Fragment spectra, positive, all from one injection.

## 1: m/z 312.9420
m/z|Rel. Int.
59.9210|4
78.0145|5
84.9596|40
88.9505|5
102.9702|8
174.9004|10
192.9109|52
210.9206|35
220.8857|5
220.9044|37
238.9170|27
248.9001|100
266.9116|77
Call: Reads as inorganic or metal-containing ion. Estimated probability 0.80. Elutes at 6.4 min.

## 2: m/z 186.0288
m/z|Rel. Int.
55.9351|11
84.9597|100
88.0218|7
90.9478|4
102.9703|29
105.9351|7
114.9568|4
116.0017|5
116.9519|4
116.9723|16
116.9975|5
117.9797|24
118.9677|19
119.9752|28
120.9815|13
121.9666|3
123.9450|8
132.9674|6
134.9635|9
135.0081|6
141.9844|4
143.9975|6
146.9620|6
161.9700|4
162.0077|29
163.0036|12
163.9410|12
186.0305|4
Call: Reads as inorganic or metal-containing ion. Estimated probability 0.80. Elutes at 6.9 min.

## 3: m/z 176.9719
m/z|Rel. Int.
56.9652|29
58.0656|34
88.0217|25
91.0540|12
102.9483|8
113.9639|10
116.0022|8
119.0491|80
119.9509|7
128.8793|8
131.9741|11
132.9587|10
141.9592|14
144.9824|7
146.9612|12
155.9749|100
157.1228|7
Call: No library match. No confident formula. Mass differences fit CH2O to 146.9612. Elutes at 6.0 min.

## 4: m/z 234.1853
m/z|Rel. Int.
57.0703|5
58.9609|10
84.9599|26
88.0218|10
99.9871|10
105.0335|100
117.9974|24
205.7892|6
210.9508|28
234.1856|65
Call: Ion formula probably C15H24NO+. Estimated probability 0.87. Elutes at 6.9 min.
Peak assignments: m/z 234.1856 precursor; m/z 105.0335 C7H5O+; m/z 57.0703 C4H9+

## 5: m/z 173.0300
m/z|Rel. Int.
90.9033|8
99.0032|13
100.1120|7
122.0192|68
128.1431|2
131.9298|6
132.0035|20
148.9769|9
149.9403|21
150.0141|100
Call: Reads as inorganic or metal-containing ion. This scan alone may not settle the call. Estimated probability 0.78. Elutes at 6.0 min.

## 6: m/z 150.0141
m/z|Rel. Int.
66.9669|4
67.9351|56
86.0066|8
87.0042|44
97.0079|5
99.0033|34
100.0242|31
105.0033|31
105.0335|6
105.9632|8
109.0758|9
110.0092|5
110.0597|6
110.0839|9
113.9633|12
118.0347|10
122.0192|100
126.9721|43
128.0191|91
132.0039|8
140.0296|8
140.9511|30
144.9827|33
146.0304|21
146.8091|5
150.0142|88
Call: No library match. No confident formula. Mass differences fit CO to 122.0192. Elutes at 6.1 min.

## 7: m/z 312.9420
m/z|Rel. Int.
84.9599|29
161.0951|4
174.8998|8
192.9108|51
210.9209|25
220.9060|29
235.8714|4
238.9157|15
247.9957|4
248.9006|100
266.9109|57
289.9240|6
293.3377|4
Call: Reads as inorganic or metal-containing ion. Estimated probability 0.80. Elutes at 6.9 min.

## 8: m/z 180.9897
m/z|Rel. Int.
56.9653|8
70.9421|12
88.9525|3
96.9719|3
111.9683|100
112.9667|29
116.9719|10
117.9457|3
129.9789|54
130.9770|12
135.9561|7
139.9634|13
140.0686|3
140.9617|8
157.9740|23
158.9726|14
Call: Reads as inorganic or metal-containing ion. Estimated probability 0.80. Elutes at 6.1 min.

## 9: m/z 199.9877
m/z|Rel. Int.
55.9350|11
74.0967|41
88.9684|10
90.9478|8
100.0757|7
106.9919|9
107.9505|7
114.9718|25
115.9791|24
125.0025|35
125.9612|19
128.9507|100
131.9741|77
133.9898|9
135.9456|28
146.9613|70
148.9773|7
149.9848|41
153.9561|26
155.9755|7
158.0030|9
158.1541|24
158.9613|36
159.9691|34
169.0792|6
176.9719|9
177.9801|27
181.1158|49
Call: Reads as inorganic or metal-containing ion. Estimated probability 0.80. Elutes at 6.8 min.

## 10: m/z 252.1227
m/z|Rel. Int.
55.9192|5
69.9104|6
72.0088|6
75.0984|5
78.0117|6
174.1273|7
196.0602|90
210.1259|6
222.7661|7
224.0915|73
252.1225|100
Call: Tentatively CCOC(=O)c1cc(C(=O)OCC)c(C)nc1C (C13H17NO4, [M+H]+). Estimated probability 0.67. Elutes at 6.0 min.
Peak assignments: m/z 252.1225 precursor; m/z 224.0915 C11H14NO4+; m/z 196.0602 C9H10NO4+; m/z 174.1273 C12H16N+; m/z 72.0088 C2H2NO2+
Candidates for C13H17NO4 [M+H]+, with the chance of each: 67% CCOC(=O)c1cc(C(=O)OCC)c(C)nc1C; 33% none of these

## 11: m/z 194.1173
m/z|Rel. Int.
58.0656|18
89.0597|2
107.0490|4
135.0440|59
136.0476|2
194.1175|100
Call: Ion C11H16NO2+, likely [M]+ of C11H16NO2; structure open. Estimated probability 0.88. Elutes at 6.1 min.
Peak assignments: m/z 194.1175 precursor; m/z 135.0440 C8H7O2+; m/z 107.0490 C7H7O+; m/z 58.0656 C3H8N+
Candidates for C11H16NO2 [M]+, with the chance of each: 56% (4-carboxyphenyl)methyl-trimethylazanium, C[N+](C)(C)Cc1ccc(C(=O)O)cc1; 6% (3-carboxyphenyl)methyl-trimethylazanium, C[N+](C)(C)Cc1cccc(C(=O)O)c1; 38% none of these

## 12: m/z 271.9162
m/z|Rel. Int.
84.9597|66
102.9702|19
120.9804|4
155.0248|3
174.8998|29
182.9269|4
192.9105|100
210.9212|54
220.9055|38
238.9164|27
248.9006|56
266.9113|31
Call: Reads as inorganic or metal-containing ion. Estimated probability 0.80. Elutes at 6.8 min.

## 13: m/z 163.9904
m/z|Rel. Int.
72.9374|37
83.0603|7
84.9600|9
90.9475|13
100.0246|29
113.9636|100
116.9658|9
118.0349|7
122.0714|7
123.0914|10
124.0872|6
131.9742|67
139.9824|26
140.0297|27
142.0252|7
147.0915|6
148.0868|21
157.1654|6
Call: Reads as inorganic or metal-containing ion. Estimated probability 0.80. Elutes at 6.5 min.

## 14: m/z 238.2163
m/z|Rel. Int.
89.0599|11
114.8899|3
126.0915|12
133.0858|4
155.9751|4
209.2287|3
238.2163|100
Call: Ion formula probably C15H28NO+. Elutes at 6.4 min.

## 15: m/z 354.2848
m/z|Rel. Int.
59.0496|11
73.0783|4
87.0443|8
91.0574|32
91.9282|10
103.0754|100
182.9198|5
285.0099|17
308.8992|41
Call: Ion C17H40NO6+, likely [M+NH4]+ of C17H36O6; structure open. Class: Organooxygen compounds. Estimated probability 0.73. Elutes at 6.8 min.
Peak assignments: m/z 103.0754 C5H11O2+; m/z 87.0443 C4H7O2+; m/z 59.0496 C3H7O+
Candidates for C17H36O6 [M+NH4]+, with the chance of each: 21% CCCCOCCOCCOCOCCOCCOCCCC; 7% CCCCCCOCCOCCOCCOCCOCCOC; 72% none of these

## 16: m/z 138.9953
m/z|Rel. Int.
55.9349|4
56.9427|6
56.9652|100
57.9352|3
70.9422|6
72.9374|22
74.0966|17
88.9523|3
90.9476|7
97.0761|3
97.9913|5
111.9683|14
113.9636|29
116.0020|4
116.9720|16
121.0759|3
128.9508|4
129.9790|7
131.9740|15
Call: Reads as inorganic or metal-containing ion. Estimated probability 0.80. Elutes at 6.8 min.

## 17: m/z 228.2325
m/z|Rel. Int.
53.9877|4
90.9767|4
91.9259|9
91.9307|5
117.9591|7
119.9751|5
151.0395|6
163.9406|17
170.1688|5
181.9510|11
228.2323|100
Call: Reads as inorganic or metal-containing ion. This scan alone may not settle the call. Estimated probability 0.76. Elutes at 6.8 min.

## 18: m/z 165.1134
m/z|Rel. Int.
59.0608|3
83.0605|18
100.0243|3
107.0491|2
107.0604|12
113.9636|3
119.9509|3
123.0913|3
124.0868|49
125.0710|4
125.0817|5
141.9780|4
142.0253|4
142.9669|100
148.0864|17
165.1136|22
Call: The ion is C8H13N4+. Elutes at 5.9 min.

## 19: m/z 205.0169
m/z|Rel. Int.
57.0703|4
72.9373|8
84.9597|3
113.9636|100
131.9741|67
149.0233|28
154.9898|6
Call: Reads as inorganic or metal-containing ion. Estimated probability 0.80. Elutes at 6.2 min.

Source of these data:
Acquired on: Q Exactive
Sample: run type: blank; method: Kinetex 2.6 um C18
Project: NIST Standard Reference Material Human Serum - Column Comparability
Tags: GNPS, NIST, Serum, Chromatography
Repository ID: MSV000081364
